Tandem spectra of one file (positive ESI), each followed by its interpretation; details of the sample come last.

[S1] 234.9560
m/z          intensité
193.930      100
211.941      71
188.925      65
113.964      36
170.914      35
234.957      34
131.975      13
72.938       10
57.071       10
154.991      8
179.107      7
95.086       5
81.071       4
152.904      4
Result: Likely inorganic or metal-containing ion. RT = 6.0 min

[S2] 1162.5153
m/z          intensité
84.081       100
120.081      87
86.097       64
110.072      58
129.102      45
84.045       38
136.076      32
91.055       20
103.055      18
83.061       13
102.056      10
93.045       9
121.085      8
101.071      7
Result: Small ions: 120.081 C8H10N+, 110.072 C5H8N3+, 103.055 C8H7+, 102.056 C4H8NO2+, 101.071 C4H9N2O+, 93.045 C5H5N2+, 91.055 C7H7+, 86.097 C5H12N+, 84.081 C5H10N+, 84.045 C4H6NO+, 83.061 C4H7N2+. No formula scored well. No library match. RT = 6.0 min

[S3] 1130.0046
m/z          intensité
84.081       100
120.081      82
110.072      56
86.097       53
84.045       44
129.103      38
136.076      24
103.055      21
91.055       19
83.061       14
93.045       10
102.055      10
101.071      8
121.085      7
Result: Small ions: 120.081 C8H10N+, 110.072 C5H8N3+, 103.055 C8H7+, 102.055 C4H8NO2+, 101.071 C4H9N2O+, 93.045 C5H5N2+, 91.055 C7H7+, 86.097 C5H12N+, 84.081 C5H10N+, 84.045 C4H6NO+, 83.061 C4H7N2+. No formula scored well. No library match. RT = 6.0 min

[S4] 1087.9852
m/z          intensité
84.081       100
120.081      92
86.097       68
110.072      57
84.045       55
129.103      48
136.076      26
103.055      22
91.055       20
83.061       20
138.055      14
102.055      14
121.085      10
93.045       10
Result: Small ions: 138.055 C7H8NO2+, 136.076 C8H10NO+, 129.103 C6H13N2O+, 120.081 C8H10N+, 110.072 C5H8N3+, 103.055 C8H7+, 102.055 C4H8NO2+, 93.045 C5H5N2+, 91.055 C7H7+, 86.097 C5H12N+, 84.081 C5H10N+, 84.045 C4H6NO+, 83.061 C4H7N2+. No formula scored well. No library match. RT = 5.9 min

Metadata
Organism or sample type: Mus musculus
Mass spectrometer: Q Exactive Plus
Preparation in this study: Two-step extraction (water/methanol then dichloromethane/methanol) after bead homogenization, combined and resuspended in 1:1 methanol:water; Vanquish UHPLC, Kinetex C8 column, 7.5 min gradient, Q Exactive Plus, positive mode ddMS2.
Treatment: influenza A virus infection
Latitude and longitude as deposited: 35.19 N, 97.44 W
Material: lung tissue
Method: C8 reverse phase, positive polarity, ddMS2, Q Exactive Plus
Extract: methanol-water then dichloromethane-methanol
Health: influenza
Dataset: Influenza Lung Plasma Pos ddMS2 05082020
